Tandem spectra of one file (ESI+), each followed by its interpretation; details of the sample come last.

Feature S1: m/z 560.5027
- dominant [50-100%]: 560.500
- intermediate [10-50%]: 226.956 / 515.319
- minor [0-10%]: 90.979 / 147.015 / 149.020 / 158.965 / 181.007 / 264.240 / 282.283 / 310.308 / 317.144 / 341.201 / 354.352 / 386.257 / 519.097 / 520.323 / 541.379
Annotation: Ion formula probably C36H66NO3+. A better scan would help confirm this. RT 9.9 min.

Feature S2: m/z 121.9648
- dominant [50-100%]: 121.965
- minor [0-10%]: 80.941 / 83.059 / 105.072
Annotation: Reads as inorganic or metal-containing ion. A better scan would help confirm this. RT 10.2 min.

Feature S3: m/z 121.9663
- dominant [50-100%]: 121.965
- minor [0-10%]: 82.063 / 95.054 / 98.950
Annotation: Reads as inorganic or metal-containing ion. A better scan would help confirm this. RT 10.2 min.

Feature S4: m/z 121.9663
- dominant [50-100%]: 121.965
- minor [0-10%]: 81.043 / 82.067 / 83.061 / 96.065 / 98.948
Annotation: Reads as inorganic or metal-containing ion. A better scan would help confirm this. RT 10.2 min.

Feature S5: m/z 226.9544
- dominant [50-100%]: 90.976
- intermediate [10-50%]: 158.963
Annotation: Probably not a sample metabolite as such: salt cluster ion, C3HO4F3Na3+. RT 10.3 min.

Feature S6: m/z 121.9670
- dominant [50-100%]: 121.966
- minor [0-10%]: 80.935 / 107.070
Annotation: Reads as inorganic or metal-containing ion. A better scan would help confirm this. RT 10.1 min.

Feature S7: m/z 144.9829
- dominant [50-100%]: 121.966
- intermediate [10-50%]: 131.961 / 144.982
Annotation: Reads as inorganic or metal-containing ion. RT 10.4 min.

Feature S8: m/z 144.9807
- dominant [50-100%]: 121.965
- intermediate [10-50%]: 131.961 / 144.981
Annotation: Reads as inorganic or metal-containing ion. RT 10.5 min.

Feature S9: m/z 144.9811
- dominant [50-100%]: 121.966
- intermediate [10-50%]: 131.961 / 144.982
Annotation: Reads as inorganic or metal-containing ion. RT 10.4 min.

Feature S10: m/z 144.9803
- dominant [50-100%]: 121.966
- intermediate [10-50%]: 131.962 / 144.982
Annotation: Reads as inorganic or metal-containing ion. RT 10.4 min.

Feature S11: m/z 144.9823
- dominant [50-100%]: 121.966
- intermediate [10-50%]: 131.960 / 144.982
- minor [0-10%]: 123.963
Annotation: Reads as inorganic or metal-containing ion. RT 9.8 min.

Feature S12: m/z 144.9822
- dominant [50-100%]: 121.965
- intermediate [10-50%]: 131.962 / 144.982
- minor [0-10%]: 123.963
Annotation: Reads as inorganic or metal-containing ion. RT 9.7 min.

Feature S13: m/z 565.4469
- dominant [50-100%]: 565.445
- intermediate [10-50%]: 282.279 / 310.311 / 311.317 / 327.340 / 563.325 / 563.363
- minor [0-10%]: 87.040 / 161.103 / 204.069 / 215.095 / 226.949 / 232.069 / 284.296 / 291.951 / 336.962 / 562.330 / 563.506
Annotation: Ion formula probably C32H62NaO6+. Another ion of the same compound would help confirm this. RT 9.8 min.

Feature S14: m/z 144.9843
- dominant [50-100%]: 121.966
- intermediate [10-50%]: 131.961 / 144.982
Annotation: Reads as inorganic or metal-containing ion. A better scan would help confirm this. RT 10.4 min.

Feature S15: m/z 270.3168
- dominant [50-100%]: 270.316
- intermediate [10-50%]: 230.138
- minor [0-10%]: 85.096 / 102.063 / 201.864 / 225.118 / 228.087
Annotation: Ion formula probably C18H40N+. A better scan would help confirm this. RT 9.9 min.

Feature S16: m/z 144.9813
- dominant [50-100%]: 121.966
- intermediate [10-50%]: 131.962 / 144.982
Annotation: Reads as inorganic or metal-containing ion. RT 9.9 min.

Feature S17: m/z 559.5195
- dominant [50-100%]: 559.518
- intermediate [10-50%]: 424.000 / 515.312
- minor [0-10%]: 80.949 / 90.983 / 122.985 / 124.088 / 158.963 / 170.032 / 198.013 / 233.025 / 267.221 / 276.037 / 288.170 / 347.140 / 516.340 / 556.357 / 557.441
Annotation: Ion formula probably C34H68N2NaO2+. Another ion of the same compound would help confirm this. RT 10.5 min.

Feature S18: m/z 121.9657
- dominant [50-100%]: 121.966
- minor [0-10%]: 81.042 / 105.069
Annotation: Reads as inorganic or metal-containing ion. A better scan would help confirm this. RT 10.0 min.

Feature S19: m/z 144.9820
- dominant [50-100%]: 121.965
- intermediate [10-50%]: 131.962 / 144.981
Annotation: Reads as inorganic or metal-containing ion. RT 9.9 min.

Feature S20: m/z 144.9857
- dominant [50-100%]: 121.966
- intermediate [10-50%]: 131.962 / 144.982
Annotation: Ion formula probably C5H2N2NaS+. Some main peaks are unassigned, so the spectrum may be mixed. RT 10.2 min.

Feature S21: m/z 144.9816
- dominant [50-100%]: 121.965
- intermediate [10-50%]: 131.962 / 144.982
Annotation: Reads as inorganic or metal-containing ion. RT 10.4 min.

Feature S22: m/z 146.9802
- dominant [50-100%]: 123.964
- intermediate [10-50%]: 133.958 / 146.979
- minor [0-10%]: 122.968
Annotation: Reads as inorganic or metal-containing ion. RT 10.3 min.

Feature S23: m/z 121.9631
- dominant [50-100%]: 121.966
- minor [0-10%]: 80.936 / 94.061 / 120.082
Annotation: Reads as inorganic or metal-containing ion. A better scan would help confirm this. RT 10.2 min.

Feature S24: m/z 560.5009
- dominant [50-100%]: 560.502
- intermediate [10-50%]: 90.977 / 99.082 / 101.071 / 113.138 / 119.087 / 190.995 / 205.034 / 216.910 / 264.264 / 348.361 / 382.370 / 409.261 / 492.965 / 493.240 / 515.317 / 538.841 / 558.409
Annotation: Ion formula probably C36H66NO3+. A better scan would help confirm this. RT 9.9 min.

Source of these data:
Source: Homo sapiens
MS platform: maXis impact HD
Material: stool (fecal swab)
Extract: 90% ethanol-water
Method: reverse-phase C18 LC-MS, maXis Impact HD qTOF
Data set: American Gut Phase 1 - Metabolomics
Repository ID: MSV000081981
